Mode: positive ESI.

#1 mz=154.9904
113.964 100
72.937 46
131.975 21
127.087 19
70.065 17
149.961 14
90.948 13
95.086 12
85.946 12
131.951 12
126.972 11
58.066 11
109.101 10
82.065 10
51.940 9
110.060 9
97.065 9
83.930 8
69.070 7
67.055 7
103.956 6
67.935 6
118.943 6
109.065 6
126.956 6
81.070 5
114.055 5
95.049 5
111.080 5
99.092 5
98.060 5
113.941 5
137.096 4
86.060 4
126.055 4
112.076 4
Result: Reads as inorganic or metal-containing ion. (p = 0.80). It comes off at 1.8 min.

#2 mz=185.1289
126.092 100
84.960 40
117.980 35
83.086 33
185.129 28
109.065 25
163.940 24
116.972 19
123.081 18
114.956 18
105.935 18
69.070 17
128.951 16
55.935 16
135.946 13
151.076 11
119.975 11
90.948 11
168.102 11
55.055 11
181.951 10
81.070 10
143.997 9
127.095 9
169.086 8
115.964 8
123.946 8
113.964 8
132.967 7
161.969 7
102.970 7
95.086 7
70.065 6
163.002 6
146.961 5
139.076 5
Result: Composition C9H17N2O2+; not identified further. A better scan would help confirm this. It comes off at 1.9 min.

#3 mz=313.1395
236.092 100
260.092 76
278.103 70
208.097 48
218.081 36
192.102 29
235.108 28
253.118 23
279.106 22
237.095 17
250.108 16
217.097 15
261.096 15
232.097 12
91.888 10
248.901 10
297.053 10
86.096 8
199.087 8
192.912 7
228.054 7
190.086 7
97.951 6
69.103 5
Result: C14H21N2O6+; most likely C14H20N2O6 as [M+H]+. No structure assigned. (p = 0.83). It comes off at 1.9 min.
Peak formulas, by exact mass: 86.096 C5H12N+; 190.086 C11H12NO2+; 192.102 C11H14NO2+; 199.087 C12H11N2O+; 208.097 C11H14NO3+; 217.097 C12H13N2O2+ (C2H8O4 lost); 218.081 C12H12NO3+ (C2H9NO3 lost); 232.097 C13H14NO3+ (CH7NO3 lost); 235.108 C12H15N2O3+ (C2H6O3 lost); 236.092 C12H14NO4+ (C2H7NO2 lost); 250.108 C13H16NO4+ (CH5NO2 lost); 253.118 C12H17N2O4+ (C2H4O2 lost); 260.092 C14H14NO4+ (2 H2O + NH3 lost); 278.103 C14H16NO5+ (H2O + NH3 lost)

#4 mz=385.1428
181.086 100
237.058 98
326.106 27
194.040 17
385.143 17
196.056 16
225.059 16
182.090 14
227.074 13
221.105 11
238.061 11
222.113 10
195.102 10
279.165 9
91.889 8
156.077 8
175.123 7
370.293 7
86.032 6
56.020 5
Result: Best ion formula, uncertain: C17H25N2O6S+. (p = 0.72). It comes off at 1.9 min.
Peak formulas, by exact mass: 175.123 C11H15N2+; 181.086 C10H13O3+; 194.040 C10H10O2S+•; 195.102 C11H15O3+; 196.056 C10H12O2S+•; 221.105 C12H15NO3+•; 222.113 C12H16NO3+; 225.059 C11H13O3S+; 227.074 C11H15O3S+; 237.058 C12H13O3S+; 326.106 C15H20NO5S+ (C2H5NO lost); 385.143 C17H25N2O6S+ (precursor)

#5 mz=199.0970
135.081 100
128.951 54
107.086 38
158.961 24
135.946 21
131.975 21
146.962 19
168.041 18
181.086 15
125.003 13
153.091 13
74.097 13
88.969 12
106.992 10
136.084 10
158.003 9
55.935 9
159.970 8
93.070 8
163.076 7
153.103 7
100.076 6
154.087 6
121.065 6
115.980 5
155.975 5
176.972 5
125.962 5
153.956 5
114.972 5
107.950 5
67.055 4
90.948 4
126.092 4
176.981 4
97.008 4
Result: Composition C10H15O4+; not identified further. A better scan would help confirm this. Some main peaks are unassigned, so the spectrum may be mixed. It comes off at 1.9 min.

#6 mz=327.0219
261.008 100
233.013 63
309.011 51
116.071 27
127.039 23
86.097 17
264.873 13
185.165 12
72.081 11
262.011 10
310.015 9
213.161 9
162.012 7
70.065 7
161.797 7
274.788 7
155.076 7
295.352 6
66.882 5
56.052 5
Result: Likely Hirudonucleodisulfide b, CSc1c(C(O)CO)sc2nc3[nH]c(=O)[nH]c(=O)c3nc12 (C11H10N4O4S2, [M+H]+). Likely class: Pteridines and derivatives. (p = 0.73). It comes off at 1.9 min.
Peak formulas, by exact mass: 127.039 C6H7O3+; 162.012 C7H4N3S+; 233.013 C9H5N4O2S+ (C2H6O2S lost); 309.011 C11H9N4O3S2+ (H2O lost)
Structure candidates for C11H10N4O4S2 [M+H]+, most likely first: Hirudonucleodisulfide b, CSc1c(C(O)CO)sc2nc3[nH]c(=O)[nH]c(=O)c3nc12 0.73; none of these 0.27

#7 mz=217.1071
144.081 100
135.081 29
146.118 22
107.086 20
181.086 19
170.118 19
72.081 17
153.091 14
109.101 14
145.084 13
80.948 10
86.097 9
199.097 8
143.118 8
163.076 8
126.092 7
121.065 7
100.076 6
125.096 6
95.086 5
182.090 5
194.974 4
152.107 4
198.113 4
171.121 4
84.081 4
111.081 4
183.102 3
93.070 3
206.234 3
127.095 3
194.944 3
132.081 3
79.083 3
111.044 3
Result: C10H17O5+; most likely C10H16O5 as [M+H]+. No structure assigned. Some main peaks are unassigned, so the spectrum may be mixed. It comes off at 1.9 min.

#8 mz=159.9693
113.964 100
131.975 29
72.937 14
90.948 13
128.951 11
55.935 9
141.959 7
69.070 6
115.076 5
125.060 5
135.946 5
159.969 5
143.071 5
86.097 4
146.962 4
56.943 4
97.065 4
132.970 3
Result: Reads as inorganic or metal-containing ion. (p = 0.80). It comes off at 1.9 min.

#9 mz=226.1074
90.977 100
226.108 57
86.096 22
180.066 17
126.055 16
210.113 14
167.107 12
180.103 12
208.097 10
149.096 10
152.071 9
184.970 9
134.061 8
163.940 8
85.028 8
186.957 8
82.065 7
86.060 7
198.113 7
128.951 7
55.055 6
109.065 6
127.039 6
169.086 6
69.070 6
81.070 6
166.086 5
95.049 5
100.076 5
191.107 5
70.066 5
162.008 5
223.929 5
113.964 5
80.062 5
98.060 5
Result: Best ion formula, uncertain: C11H16NO4+. It comes off at 1.9 min.

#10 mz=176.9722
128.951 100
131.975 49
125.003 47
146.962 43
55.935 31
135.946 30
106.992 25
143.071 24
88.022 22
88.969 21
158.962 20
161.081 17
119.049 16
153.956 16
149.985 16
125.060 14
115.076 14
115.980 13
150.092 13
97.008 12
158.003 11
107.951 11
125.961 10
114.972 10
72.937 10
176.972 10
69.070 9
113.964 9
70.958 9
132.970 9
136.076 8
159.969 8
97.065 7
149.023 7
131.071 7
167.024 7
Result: Reads as inorganic or metal-containing ion. (p = 0.80). It comes off at 1.9 min.

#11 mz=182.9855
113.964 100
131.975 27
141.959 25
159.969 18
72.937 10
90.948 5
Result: Reads as inorganic or metal-containing ion. (p = 0.80). It comes off at 1.9 min.

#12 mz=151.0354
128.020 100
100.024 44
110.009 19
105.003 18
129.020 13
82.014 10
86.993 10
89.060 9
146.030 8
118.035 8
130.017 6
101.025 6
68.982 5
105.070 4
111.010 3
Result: Reads as magnesium adduct ion (MgC5H7N2O2+). (p = 0.79). It comes off at 2.0 min.

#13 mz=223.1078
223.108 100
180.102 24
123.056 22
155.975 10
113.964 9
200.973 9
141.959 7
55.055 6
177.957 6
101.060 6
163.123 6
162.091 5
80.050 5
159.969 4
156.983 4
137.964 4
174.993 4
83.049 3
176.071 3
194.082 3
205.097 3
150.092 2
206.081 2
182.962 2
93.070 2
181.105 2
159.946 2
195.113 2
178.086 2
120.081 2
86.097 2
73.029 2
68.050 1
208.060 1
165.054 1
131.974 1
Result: C11H15N2O3+; most likely C11H15N2O3 as [M]+. No structure assigned. (p = 0.88). It comes off at 2.0 min.
Peak formulas, by exact mass: 55.055 C4H7+; 68.050 C4H6N+; 73.029 C3H5O2+; 80.050 C5H6N+; 83.049 C5H7O+; 86.097 C5H12N+; 93.070 C7H9+; 101.060 C5H9O2+; 120.081 C8H10N+; 123.056 C6H7N2O+; 150.092 C9H12NO+ (C2H3NO2 lost); 162.091 C10H12NO+ (CH3NO2 lost); 165.054 C9H9O3+ (C2H6N2 lost); 176.071 C10H10NO2+ (CH5NO lost); 178.086 C10H12NO2+ (CH3NO lost); 180.102 C10H14NO2+ (HNCO lost); 194.082 C10H12NO3+ (CH3N lost); 195.113 C10H15N2O2+ (CO lost); 205.097 C11H13N2O2+ (H2O lost); 206.081 C11H12NO3+ (NH3 lost); 223.108 C11H15N2O3+ (precursor)
Structure candidates for C11H15N2O3 [M]+, most likely first: 5-(3-carbamoylpyridin-1-ium-1-yl)pentanoic acid, NC(=O)c1ccc[n+](CCCCC(=O)O)c1 0.51; 5-(4-carbamoylpyridin-1-ium-1-yl)pentanoic acid, NC(=O)c1cc[n+](CCCCC(=O)O)cc1 0.06; none of these 0.43

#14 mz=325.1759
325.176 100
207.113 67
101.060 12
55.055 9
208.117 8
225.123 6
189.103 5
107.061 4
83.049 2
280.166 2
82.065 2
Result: Best ion formula, uncertain: C16H25N2O5+. A better scan would help confirm this. (p = 0.82). It comes off at 2.0 min.
Peak formulas, by exact mass: 55.055 C4H7+; 101.060 C5H9O2+; 107.061 C6H7N2+; 189.103 C11H13N2O+; 207.113 C11H15N2O2+; 225.123 C11H17N2O3+; 325.176 C16H25N2O5+ (precursor)

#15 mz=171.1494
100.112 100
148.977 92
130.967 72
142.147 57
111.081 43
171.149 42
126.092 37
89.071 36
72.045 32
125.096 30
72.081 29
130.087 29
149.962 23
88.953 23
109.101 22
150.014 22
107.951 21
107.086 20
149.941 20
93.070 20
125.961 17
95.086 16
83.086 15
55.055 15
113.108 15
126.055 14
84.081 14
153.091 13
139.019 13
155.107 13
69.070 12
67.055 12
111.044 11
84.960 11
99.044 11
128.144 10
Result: Best ion formula, uncertain: C9H19N2O+. (p = 0.88). It comes off at 2.0 min.
Peak formulas, by exact mass: 55.055 C4H7+; 67.055 C5H7+; 69.070 C5H9+; 72.045 C3H6NO+ (C6H13N lost); 72.081 C4H10N+ (C5H9NO lost); 83.086 C6H11+ (C3H8N2O lost); 84.081 C5H10N+ (C4H9NO lost); 89.071 C3H9N2O+ (C6H10 lost); 93.070 C7H9+ (C2H10N2O lost); 95.086 C7H11+ (C2H8N2O lost); 100.112 C6H14N+ (C3H5NO lost); 107.086 C8H11+ (CH8N2O lost); 109.101 C8H13+ (CH6N2O lost); 111.081 C7H11O+ (C2H8N2 lost); 113.108 C6H13N2+ (C3H6O lost); 125.096 C8H13O+ (CH6N2 lost); 126.092 C7H12NO+ (C2H7N lost); 128.144 C8H18N+ (HNCO lost); 171.149 C9H19N2O+ (precursor)

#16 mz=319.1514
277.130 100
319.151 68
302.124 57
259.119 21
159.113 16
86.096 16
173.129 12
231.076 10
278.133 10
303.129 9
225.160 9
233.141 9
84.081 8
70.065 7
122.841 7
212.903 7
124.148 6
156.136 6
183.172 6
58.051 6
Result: Best ion formula, uncertain: C14H19N6O3+. A better scan would help confirm this. (p = 0.75). It comes off at 2.0 min.
Peak formulas, by exact mass: 70.065 C4H8N+; 84.081 C5H10N+; 86.096 C5H12N+; 159.113 C7H15N2O2+; 233.141 C12H17N4O+ (C2H2N2O2 lost); 259.119 C13H15N4O2+ (CH4N2O lost); 277.130 C13H17N4O3+ (CH2N2 lost); 302.124 C14H16N5O3+ (NH3 lost); 319.151 C14H19N6O3+ (precursor)
